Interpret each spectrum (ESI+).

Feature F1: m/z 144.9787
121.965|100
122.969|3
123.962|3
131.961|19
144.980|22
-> Reads as inorganic or metal-containing ion. This scan alone may not settle the call. Retention 620 s.

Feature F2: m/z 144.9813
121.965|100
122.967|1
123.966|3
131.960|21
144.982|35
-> Reads as inorganic or metal-containing ion. Retention 620 s.

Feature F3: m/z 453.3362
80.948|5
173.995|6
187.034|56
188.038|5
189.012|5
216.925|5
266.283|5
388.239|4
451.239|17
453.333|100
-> Ion formula probably C30H45O3+. This scan alone may not settle the call. Retention 620 s.

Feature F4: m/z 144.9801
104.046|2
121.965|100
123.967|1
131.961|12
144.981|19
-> Reads as inorganic or metal-containing ion. This scan alone may not settle the call. Retention 621 s.

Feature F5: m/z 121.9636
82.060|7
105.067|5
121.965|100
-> Reads as inorganic or metal-containing ion. This scan alone may not settle the call. Retention 622 s.

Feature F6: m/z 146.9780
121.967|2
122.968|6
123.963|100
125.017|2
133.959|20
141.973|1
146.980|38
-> Reads as inorganic or metal-containing ion. Retention 623 s.

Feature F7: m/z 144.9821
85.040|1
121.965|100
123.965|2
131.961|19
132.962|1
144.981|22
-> Reads as inorganic or metal-containing ion. Retention 624 s.

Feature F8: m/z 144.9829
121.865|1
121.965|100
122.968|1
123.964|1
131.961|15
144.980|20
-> The ion is C5H2N2NaS+. This scan alone may not settle the call. Some main peaks are unassigned, so the spectrum may be mixed. Retention 625 s.

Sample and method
Organism: Homo sapiens
Acquired on: maXis
Study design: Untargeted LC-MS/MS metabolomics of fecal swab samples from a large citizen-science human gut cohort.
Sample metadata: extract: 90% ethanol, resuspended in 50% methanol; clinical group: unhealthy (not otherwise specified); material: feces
Data set: AmericanGut3K dataset
Repository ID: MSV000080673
